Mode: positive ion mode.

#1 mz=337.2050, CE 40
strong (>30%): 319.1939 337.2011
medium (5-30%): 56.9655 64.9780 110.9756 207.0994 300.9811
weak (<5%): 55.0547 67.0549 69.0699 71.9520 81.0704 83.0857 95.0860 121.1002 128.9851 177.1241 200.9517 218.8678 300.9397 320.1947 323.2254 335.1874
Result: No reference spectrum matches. No formula scored well. Fragments with one fitting formula: 95.0860 C7H11+, 81.0704 C6H9+, 67.0549 C5H7+. The spectrum may be mixed. Retention 497 s.

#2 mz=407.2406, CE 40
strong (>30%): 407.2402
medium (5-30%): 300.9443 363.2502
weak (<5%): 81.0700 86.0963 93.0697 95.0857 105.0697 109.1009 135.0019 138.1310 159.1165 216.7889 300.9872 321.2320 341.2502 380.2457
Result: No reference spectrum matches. No formula scored well. Fragments with one fitting formula: 109.1009 C8H13+, 86.0963 C5H12N+, 81.0700 C6H9+. Possible markers: 86.0963 (leucine or isoleucine immonium). The spectrum may be mixed. Retention 497 s.

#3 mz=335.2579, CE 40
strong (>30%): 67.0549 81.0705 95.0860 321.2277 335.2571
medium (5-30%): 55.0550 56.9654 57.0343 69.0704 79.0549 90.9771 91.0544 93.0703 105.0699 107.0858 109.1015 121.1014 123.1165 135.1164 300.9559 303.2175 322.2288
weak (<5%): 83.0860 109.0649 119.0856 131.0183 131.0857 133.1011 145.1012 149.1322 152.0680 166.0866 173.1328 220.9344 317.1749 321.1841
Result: Composition C21H35O3+; not identified further. A better scan would help confirm this. Estimated probability 0.98. The spectrum may be mixed. Retention 497 s.

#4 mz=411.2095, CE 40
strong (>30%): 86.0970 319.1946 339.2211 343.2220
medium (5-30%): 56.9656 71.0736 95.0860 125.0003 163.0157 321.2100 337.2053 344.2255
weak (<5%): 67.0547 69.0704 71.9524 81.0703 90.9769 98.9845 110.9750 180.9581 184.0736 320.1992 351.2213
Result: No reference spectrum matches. Candidate ion formulas, none certain: C24H31N2O2S+ 0.24. Fragments with one fitting formula: 95.0860 C7H11+, 86.0970 C5H12N+. The spectrum may be mixed. Retention 497 s.

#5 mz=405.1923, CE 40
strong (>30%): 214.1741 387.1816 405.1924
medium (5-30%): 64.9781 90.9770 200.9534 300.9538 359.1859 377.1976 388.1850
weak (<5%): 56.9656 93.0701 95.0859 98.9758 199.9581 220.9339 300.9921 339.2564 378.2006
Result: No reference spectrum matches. No formula scored well. Losses from the precursor: H2O to 387.1816, CO to 377.1976. Fragments with one fitting formula: 95.0859 C7H11+. The spectrum may be mixed. Retention 498 s.

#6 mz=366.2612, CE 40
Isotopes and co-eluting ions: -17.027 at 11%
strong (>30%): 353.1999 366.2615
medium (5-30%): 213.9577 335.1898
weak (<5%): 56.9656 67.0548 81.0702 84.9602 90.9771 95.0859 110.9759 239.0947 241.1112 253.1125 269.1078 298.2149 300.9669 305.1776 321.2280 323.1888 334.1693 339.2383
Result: Ion formula probably C19H37NNaO4+. This ion alone may not settle the call. Retention 498 s.

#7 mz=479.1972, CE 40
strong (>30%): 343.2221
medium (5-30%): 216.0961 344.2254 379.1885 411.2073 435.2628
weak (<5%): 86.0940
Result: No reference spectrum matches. No formula scored well. The spectrum may be mixed. Retention 498 s.

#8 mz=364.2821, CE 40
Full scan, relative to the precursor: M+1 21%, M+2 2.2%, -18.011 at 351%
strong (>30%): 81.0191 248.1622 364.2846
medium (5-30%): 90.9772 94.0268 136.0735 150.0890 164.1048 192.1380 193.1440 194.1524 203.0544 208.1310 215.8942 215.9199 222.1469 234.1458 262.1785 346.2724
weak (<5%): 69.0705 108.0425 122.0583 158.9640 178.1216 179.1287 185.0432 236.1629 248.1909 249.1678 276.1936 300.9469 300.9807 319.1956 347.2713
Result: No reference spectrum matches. Candidate ion formulas, none certain: C20H39NNaO3+ 0.16. Losses from the precursor: H2O to 346.2724. Retention 499 s.

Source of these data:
Source: Triticum aestivum
Instrument: Thermo Q Exactive HF-X Orbitrap
Method: positive polarity, C18
Strain: Zhoumai 22
Material: grain
Extract: 80% methanol
This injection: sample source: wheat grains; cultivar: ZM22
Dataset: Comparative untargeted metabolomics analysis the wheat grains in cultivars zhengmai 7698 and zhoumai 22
